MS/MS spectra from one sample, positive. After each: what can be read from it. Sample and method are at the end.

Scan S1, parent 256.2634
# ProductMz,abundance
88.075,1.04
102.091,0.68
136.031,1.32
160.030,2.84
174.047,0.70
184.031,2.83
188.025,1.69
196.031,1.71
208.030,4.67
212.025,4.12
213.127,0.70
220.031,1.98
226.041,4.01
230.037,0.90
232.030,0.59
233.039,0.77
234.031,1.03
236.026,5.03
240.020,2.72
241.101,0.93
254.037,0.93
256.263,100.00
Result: Best ion formula, uncertain: C16H34NO+. A better scan would help confirm this. RT 630 s.

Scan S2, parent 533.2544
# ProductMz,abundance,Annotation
461.231,1.20,
489.267,0.96,
505.260,4.19,
506.263,1.90,
515.243,67.14,C33H31N4O2+ (loss of H2O)
516.246,31.54,
517.250,4.87,
518.229,1.57,
519.233,0.74,
533.253,100.00,C33H33N4O3+ precursor
Result: Best ion formula, uncertain: C33H33N4O3+. Confidence 0.60. RT 648 s.

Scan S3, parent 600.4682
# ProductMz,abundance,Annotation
66.914,5.05,
68.974,4.78,
71.085,17.64,C5H11+
85.101,17.71,C6H13+
89.059,100.00,C4H9O2+
94.028,5.47,
97.101,10.99,C7H13+
103.078,5.20,
126.908,5.08,
131.069,5.62,C6H11O3+
133.085,83.01,C6H13O3+
155.865,4.70,
177.112,22.13,C8H17O4+
257.251,5.46,
305.922,6.07,
390.001,4.71,
422.132,5.74,
503.988,4.71,
513.793,6.85,
Result: Likely Polidocanol, CCCCCCCCCCCCOCCOCCOCCOCCOCCOCCOCCOCCOCCO or a close isomer (C30H62O10, [M+NH4]+). Likely class: Organooxygen compounds. Confidence 0.81. RT 606 s.
Structure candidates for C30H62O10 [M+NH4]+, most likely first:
  Polidocanol, CCCCCCCCCCCCOCCOCCOCCOCCOCCOCCOCCOCCOCCO (81%)
  none of these (19%)

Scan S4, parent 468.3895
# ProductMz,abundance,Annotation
57.069,10.05,C4H9+
71.085,14.15,C5H11+
73.065,4.83,C4H9O+
83.085,3.80,
85.101,14.64,C6H13+
87.044,3.52,
89.059,100.00,
97.101,4.47,C7H13+
99.116,4.48,C7H15+
107.070,5.09,C4H11O3+
117.091,3.55,
133.086,75.68,
177.112,19.96,
195.122,3.67,
239.148,6.35,C10H23O6+
257.247,5.50,C16H33O2+
259.115,3.71,
283.174,15.58,C12H27O7+ (loss of C12H27N)
307.185,5.01,
325.198,12.72,
326.199,12.34,
455.997,6.31,
Result: Ion C24H54NO7+, likely [M+NH4]+ of C24H50O7; structure open. Confidence 0.80. RT 609 s.
Structure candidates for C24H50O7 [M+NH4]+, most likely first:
  Hexaethylene glycol monododecyl ether, CCCCCCCCCCCCOCCOCCOCCOCCOCCOCCO (38%)
  CCCCCCCCCCC(C)OCCOCCOCCOCCOCCOCCO (in silico) (5%)
  none of these (57%)

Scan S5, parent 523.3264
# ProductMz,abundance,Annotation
81.070,18.87,C6H9+
83.085,12.10,C6H11+
95.085,25.52,C7H11+
109.101,29.17,C8H13+
121.101,15.54,C9H13+
123.117,11.66,C9H15+
149.096,16.09,C10H13O+
155.069,13.69,C8H11O3+
239.089,10.97,
245.153,14.50,C16H21O2+
299.199,27.53,
327.195,13.76,
365.209,16.24,
371.221,14.84,
383.220,26.75,
401.230,14.43,
409.267,11.21,
427.281,21.07,
437.268,53.77,C28H37O4+ (loss of CH10O4)
455.278,100.00,C28H39O5+ (loss of CH8O3)
473.289,21.10,C28H41O6+ (loss of CH6O2)
487.297,12.84,
Result: Ion C29H47O8+, likely [M+H]+ of C29H46O8; structure open. Confidence 0.75. RT 629 s.

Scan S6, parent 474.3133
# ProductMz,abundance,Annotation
98.096,2.95,
174.104,72.46,
306.124,15.01,C16H21NO3P+ (loss of C12H24)
362.187,100.00,C20H29NO3P+ (loss of C8H16)
418.249,20.06,C24H37NO3P+ (loss of C4H8)
Result: Best ion formula, uncertain: C28H45NO3P+. A better scan would help confirm this. Confidence 0.71. RT 647 s.
Structure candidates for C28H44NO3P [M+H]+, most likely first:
  CC(C)(C)c1ccc(OP(N)(=O)Oc2ccc(C(C)(C)C)cc2C(C)(C)C)c(C(C)(C)C)c1 (in silico) (11%)
  none of these (89%)

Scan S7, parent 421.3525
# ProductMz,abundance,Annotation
57.070,35.78,C4H9+
59.049,42.03,C3H7O+
69.070,9.45,C5H9+
71.085,100.00,C5H11+
83.085,10.10,C6H11+
85.101,11.51,C6H13+
89.059,50.54,
95.085,12.00,C7H11+
97.101,12.45,C7H13+
109.101,11.94,C8H13+
111.116,8.89,C8H15+
117.091,30.03,C6H13O2+
123.116,8.58,C9H15+
133.085,34.24,
149.096,8.28,C10H13O+
225.127,9.52,
239.145,11.50,
263.143,13.62,
265.157,8.88,
403.261,14.20,
403.298,16.77,
407.997,12.17,
Result: Ion C23H49O6+, likely [M+H]+ of C23H48O6; structure open. Likely class: Organooxygen compounds. A better scan would help confirm this. Confidence 0.92. RT 623 s.
Structure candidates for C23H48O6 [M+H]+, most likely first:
  2-[2-[2-[2-(2-tridecoxyethoxy)ethoxy]ethoxy]ethoxy]ethanol, CCCCCCCCCCCCCOCCOCCOCCOCCOCCO (43%)
  none of these (57%)

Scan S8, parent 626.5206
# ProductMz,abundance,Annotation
57.070,44.48,C4H9+
59.049,9.17,C3H7O+
69.070,15.23,C5H9+
71.085,99.27,C5H11+
83.085,10.11,C6H11+
85.101,100.00,C6H13+
87.044,14.61,C4H7O2+
87.080,7.67,C5H11O+
89.059,60.50,
97.101,18.75,C7H13+
99.117,20.34,C7H15+
101.059,8.66,C5H9O2+
103.075,16.08,C5H11O2+
111.116,30.69,C8H15+
113.132,13.06,C8H17+
125.132,18.96,C9H17+
131.106,20.18,C7H15O2+
133.086,32.52,
147.101,19.18,C7H15O3+
177.112,7.76,
191.128,8.12,
283.263,12.88,
Result: Tentatively CCCCCCCCCCCCCCOCC(C)OCC(C)OCC(C)OCCOCCOCCOCCOCCO or a related isomer (C33H68O9, [M+NH4]+). Confidence 0.52. RT 652 s.
Structure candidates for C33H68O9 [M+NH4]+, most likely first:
  CCCCCCCCCCCCCOCC(C)OCC(C)OCC(C)OCC(C)OCCOCCOCCOCCO (22%)
  CCCCCCCCCCCCCCOCC(C)OCC(C)OCC(C)OCCOCCOCCOCCOCCO (7%)
  CCCCCCCCCCCCOCC(C)OCC(C)OCC(C)OCC(C)OCC(C)OCCOCCOCCO (4%)
  none of these (67%)

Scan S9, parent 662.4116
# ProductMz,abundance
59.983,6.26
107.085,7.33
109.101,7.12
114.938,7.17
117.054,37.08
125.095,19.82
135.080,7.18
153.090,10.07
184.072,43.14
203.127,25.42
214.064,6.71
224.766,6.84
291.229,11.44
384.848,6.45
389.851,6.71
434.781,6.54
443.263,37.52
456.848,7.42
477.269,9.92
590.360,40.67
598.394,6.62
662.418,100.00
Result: Mass differences fit CH2O2 + H2O to 598.394. Low-mass fragments fit 135.080 C9H11O+, 117.054 C5H9O3+, 109.101 C8H13+, 107.085 C8H11+. No formula scored well. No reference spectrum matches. RT 616 s.

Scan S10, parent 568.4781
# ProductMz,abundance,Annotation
57.070,42.33,C4H9+
59.049,10.50,C3H7O+
69.069,10.85,C5H9+
71.085,100.00,C5H11+
83.085,12.13,C6H11+
85.101,98.58,C6H13+
87.044,10.15,C4H7O2+
87.080,9.00,C5H11O+
89.059,69.53,
97.101,22.05,C7H13+
99.116,17.66,C7H15+
101.059,8.55,C5H9O2+
103.075,25.10,C5H11O2+
111.116,32.62,C8H15+
113.132,17.15,C8H17+
125.132,16.52,C9H17+
127.148,10.21,C9H19+
131.106,14.04,C7H15O2+
133.085,54.10,
147.101,18.88,C7H15O3+
177.112,12.19,
191.127,10.53,C9H19O4+
Result: Ion C30H66NO8+, likely [M+NH4]+ of C30H62O8; structure open. Likely class: Organooxygen compounds. Confidence 0.96. RT 646 s.
Structure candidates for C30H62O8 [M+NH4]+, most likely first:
  CCCCCCCCCCCCCOCC(C)OCC(C)OCC(C)OCCOCCOCCOCCO (20%)
  CCCCCCCCCCCCCOCCOCCOCCOCCOCCOCCOCCOC(C)C (5%)
  none of these (75%)

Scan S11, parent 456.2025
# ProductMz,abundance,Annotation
98.096,12.24,C6H12N+
107.049,3.34,
135.080,3.26,
137.133,5.02,C10H17+
138.128,6.57,C9H16N+
144.103,3.20,
149.096,7.77,C10H13O+
151.060,2.96,
156.138,100.00,C9H18NO+
163.111,13.51,C11H15O+
167.995,3.45,
186.773,3.49,
205.158,22.42,C14H21O+
219.173,13.32,C15H23O+
224.072,3.18,
233.153,9.20,C15H21O2+
263.861,2.93,
289.216,35.99,C19H29O2+ (loss of C7H5NS2)
311.389,3.31,
430.784,2.97,
437.767,3.16,
Result: Best ion formula, uncertain: C26H34NO2S2+. A better scan would help confirm this. Confidence 0.73. RT 631 s.

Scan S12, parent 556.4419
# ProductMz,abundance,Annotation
57.070,8.91,C4H9+
71.085,14.48,C5H11+
73.064,5.53,C4H9O+
85.101,16.14,C6H13+
87.044,4.38,C4H7O2+
89.059,100.00,C4H9O2+
97.101,3.38,
99.116,3.78,
107.070,6.65,C4H11O3+
111.117,1.97,
113.132,2.49,
117.091,6.74,C6H13O2+
130.086,2.64,
131.070,2.74,
133.086,82.71,C6H13O3+
169.195,2.35,
177.112,21.78,C8H17O4+
239.149,2.69,
257.248,4.06,
334.240,1.96,
371.228,2.20,
556.440,2.58,C28H62NO9+ precursor
Result: Tentatively Octaethylene glycol monododecyl ether, CCCCCCCCCCCCOCCOCCOCCOCCOCCOCCOCCOCCO or a related isomer (C28H58O9, [M+NH4]+). Confidence 0.57. RT 607 s.
Structure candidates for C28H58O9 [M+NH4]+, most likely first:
  Octaethylene glycol monododecyl ether, CCCCCCCCCCCCOCCOCCOCCOCCOCCOCCOCCOCCO (57%)
  none of these (43%)

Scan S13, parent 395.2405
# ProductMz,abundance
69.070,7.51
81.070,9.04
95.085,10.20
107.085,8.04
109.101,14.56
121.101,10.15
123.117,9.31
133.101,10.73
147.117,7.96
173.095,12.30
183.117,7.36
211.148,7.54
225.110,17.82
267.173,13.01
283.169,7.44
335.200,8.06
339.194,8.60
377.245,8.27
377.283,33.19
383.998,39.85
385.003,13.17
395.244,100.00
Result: Low-mass fragments fit 147.117 C11H15+, 133.101 C10H13+, 123.117 C9H15+, 121.101 C9H13+, 109.101 C8H13+, 107.085 C8H11+, 95.085 C7H11+, 81.070 C6H9+, 69.070 C5H9+. No formula scored well. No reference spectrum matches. RT 613 s.

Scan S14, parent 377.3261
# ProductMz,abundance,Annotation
57.070,13.22,C4H9+
69.069,1.91,
71.085,29.54,C5H11+
83.085,2.38,
85.101,28.00,C6H13+
89.059,100.00,
95.085,2.76,
97.101,2.68,
99.116,1.93,
107.070,13.73,C4H11O3+
107.085,1.91,
109.101,3.34,
121.100,2.85,
123.116,1.86,
130.086,3.45,
133.085,70.12,
151.096,15.38,C6H15O4+
157.101,2.26,
177.112,12.94,
195.122,56.45,C8H19O5+ (loss of C13H26)
197.131,1.91,
345.242,3.08,
Result: Tentatively 2-[2-[2-(2-tridecoxyethoxy)ethoxy]ethoxy]ethanol, CCCCCCCCCCCCCOCCOCCOCCOCCO or a related isomer (C21H44O5, [M+H]+). Confidence 0.58. RT 618 s.
Structure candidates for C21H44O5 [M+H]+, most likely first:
  2-[2-[2-(2-tridecoxyethoxy)ethoxy]ethoxy]ethanol, CCCCCCCCCCCCCOCCOCCOCCOCCO (58%)
  none of these (42%)

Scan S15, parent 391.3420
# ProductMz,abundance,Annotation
57.070,8.70,C4H9+
69.069,2.85,
71.085,17.08,C5H11+
81.070,2.31,
83.085,4.71,C6H11+
85.101,17.76,C6H13+
89.059,100.00,
95.085,2.86,
97.101,3.41,
99.080,3.72,
107.070,13.64,C4H11O3+
109.101,2.69,
111.116,2.45,
123.116,2.33,
130.086,2.93,
133.085,58.94,
149.023,2.81,
151.096,11.57,C6H15O4+
177.112,9.16,
195.122,25.07,C8H19O5+ (loss of C14H28)
265.159,3.82,
391.339,6.61,C22H47O5+ precursor
Result: Tentatively 2-[2-[2-(2-tetradecoxyethoxy)ethoxy]ethoxy]ethanol, CCCCCCCCCCCCCCOCCOCCOCCOCCO or a related isomer (C22H46O5, [M+H]+). Confidence 0.61. RT 644 s.
Structure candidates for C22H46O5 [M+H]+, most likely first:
  2-[2-[2-(2-tetradecoxyethoxy)ethoxy]ethoxy]ethanol, CCCCCCCCCCCCCCOCCOCCOCCOCCO (61%)
  none of these (39%)

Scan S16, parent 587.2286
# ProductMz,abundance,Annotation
455.221,1.03,
456.227,0.85,
481.201,0.90,C32H25N4O+ (loss of C3H6O4)
482.208,3.08,
483.216,8.46,
484.221,5.07,
485.227,1.77,
487.212,0.70,
496.187,1.19,
499.211,0.97,C32H27N4O2+ (loss of C3H4O3)
500.217,1.96,
501.223,1.41,
511.211,15.42,C33H27N4O2+ (loss of C2H4O3)
512.215,6.41,
513.225,1.43,
527.206,14.20,C33H27N4O3+ (loss of C2H4O2)
528.210,7.09,
529.215,1.68,
543.237,18.97,C34H31N4O3+ (loss of CO2)
544.241,8.55,
545.248,2.24,
587.227,100.00,C35H31N4O5+ precursor
Result: Best ion formula, uncertain: C35H31N4O5+. A better scan would help confirm this. Confidence 0.73. RT 649 s.
Structure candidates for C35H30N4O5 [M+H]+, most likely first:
  C=CC1=C(C)c2cc3[nH]c(c(C=CC(=O)O)c3C)c3c4nc(cc5[nH]c(cc1n2)c(C)c5C=C)C(C)=C4C(=O)C3C(=O)OC (27%)
  none of these (73%)

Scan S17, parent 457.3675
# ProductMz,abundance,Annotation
89.059,34.96,
95.085,31.09,C7H11+
97.100,26.55,C7H13+
107.085,26.79,C8H11+
109.101,44.06,C8H13+
121.101,45.55,C9H13+
125.000,28.61,
135.116,33.99,C10H15+
149.132,30.49,C11H17+
161.097,27.13,
161.132,38.45,C12H17+
175.148,28.68,C13H19+
189.163,34.57,C14H21+
203.179,29.93,C15H23+
215.142,26.20,C15H19O+
215.179,34.01,C16H23+
219.173,28.77,C15H23O+
275.089,64.72,
421.347,46.11,
439.318,36.29,
439.369,30.70,
457.361,100.00,C30H49O3+ precursor
Result: Ion C30H49O3+, likely [M+H]+ of C30H48O3; structure open. Confidence 0.84. RT 601 s.

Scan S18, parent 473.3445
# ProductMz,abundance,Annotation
81.069,0.68,C6H9+
83.085,0.73,C6H11+
95.085,1.21,C7H11+
97.101,0.89,C7H13+
109.101,1.42,C8H13+
121.101,0.65,C9H13+
123.117,1.33,C9H15+
179.178,0.60,C13H23+
473.342,100.00,C24H50NaO7+ precursor
Result: Tentatively Hexaethylene glycol monododecyl ether, CCCCCCCCCCCCOCCOCCOCCOCCOCCOCCO or a related isomer (C24H50O7, [M+Na]+). Another ion of the same compound would help confirm this. Confidence 0.51. RT 604 s.

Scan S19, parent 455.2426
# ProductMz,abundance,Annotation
81.069,25.63,C6H9+
89.059,27.72,
95.085,41.09,C7H11+
97.100,29.75,C7H13+
109.101,51.16,C8H13+
121.100,26.83,C9H13+
123.116,38.21,C9H15+
125.095,24.03,C8H13O+
133.086,37.28,
133.100,29.22,C10H13+
135.116,32.99,C10H15+
137.131,25.93,C10H17+
149.132,27.79,C11H17+
159.116,27.93,C12H15+
163.147,24.29,C12H19+
173.132,23.82,C13H17+
175.147,27.07,C13H19+
231.062,100.00,
352.354,34.01,
398.919,25.11,
423.248,25.16,
437.348,39.31,
Result: Best ion formula, uncertain: C27H35O6+. A better scan would help confirm this. Confidence 0.82. RT 625 s.

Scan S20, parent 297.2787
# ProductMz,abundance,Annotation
69.070,18.31,C5H9+
81.069,17.81,C6H9+
83.085,26.78,C6H11+
95.085,24.89,C7H11+
97.064,11.68,C6H9O+
97.101,34.42,C7H13+
107.085,12.45,C8H11+ (loss of C11H26O2)
109.101,21.25,C8H13+ (loss of C11H24O2)
111.080,11.71,C7H11O+ (loss of C12H26O)
111.116,23.75,C8H15+ (loss of C11H22O2)
121.101,25.56,C9H13+ (loss of C10H24O2)
123.116,16.05,C9H15+ (loss of C10H22O2)
125.096,14.48,C8H13O+ (loss of C11H24O)
135.117,41.92,C10H15+ (loss of C9H22O2)
139.111,15.89,C9H15O+ (loss of C10H22O)
149.132,37.72,C11H17+ (loss of C8H20O2)
153.127,13.39,C10H17O+ (loss of C9H20O)
163.148,27.32,C12H19+ (loss of C7H18O2)
177.163,21.26,
191.179,13.00,
247.242,100.00,C18H31+ (loss of CH6O2)
265.252,58.94,C18H33O+ (loss of CH4O)
Result: Ion C19H37O2+, likely [M+H]+ of C19H36O2; structure open. Confidence 0.84. RT 635 s.

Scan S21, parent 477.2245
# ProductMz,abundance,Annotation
69.070,3.42,C5H9+
91.054,2.44,
111.117,18.16,C8H15+
112.120,1.47,
131.047,1.12,
171.005,3.45,
199.169,1.91,
279.062,75.78,C15H12NaO4+ (loss of C12H22O2)
280.066,11.87,
281.068,1.01,
389.172,17.43,C23H26NaO4+ (loss of C4H8O2)
390.175,4.18,
477.224,100.00,C27H34NaO6+ precursor
Result: Tentatively CC(C)C(=O)OCC(C)(C)C(OC(=O)c1ccccc1C(=O)OCc1ccccc1)C(C)C or a related isomer (C27H34O6, [M+Na]+). Likely class: Benzene and substituted derivatives. Confidence 0.56. RT 624 s.
Structure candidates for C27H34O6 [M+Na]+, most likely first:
  CC(C)C(=O)OCC(C)(C)C(OC(=O)c1ccccc1C(=O)OCc1ccccc1)C(C)C (56%)
  CCCC(=O)OCC(C)(C)C(OC(=O)c1ccccc1C(=O)OCc1ccccc1)C(C)C (8%)
  CC(C)C(=O)OC(C(C)C)C(C)(C)COC(=O)c1ccccc1C(=O)OCc1ccccc1 (in silico) (3%)
  none of these (33%)

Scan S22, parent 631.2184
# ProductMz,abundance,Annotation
499.212,1.82,C32H27N4O2+ (loss of C4H4O5)
500.214,1.96,
523.173,2.51,C32H27O7+ (loss of C4H4N4)
524.177,1.87,
525.191,1.72,C33H25N4O3+ (loss of C3H6O4)
526.197,4.97,
527.206,13.96,
528.210,9.74,
529.218,1.83,
539.172,1.91,
540.172,2.64,
543.194,1.38,
544.204,2.42,
545.206,1.51,C34H29N2O5+ (loss of C2H2N2O2)
555.200,20.23,C34H27N4O4+ (loss of C2H4O3)
556.204,13.39,
557.180,1.64,C33H25N4O5+ (loss of C3H6O2)
571.195,17.50,C34H27N4O5+ (loss of C2H4O2)
572.199,10.88,
587.226,20.13,C35H31N4O5+ (loss of CO2)
588.230,11.98,
631.217,100.00,C36H31N4O7+ precursor
Result: Ion C36H31N4O7+, likely [M+H]+ of C36H30N4O7; structure open. Confidence 0.81. RT 638 s.
Structure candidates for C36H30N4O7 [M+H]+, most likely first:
  C=CC1=C(C(=O)OC)c2cc3[nH]c(cc4nc(c5c6[nH]c(cc1n2)c(C)c6C(=O)C5C(=O)OC)C(C=CC(=O)O)=C4C)c(C)c3C=C (22%)
  none of these (78%)

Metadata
Source given for the study: environmental samples
MS platform: LTQ Orbitrap Elite
Run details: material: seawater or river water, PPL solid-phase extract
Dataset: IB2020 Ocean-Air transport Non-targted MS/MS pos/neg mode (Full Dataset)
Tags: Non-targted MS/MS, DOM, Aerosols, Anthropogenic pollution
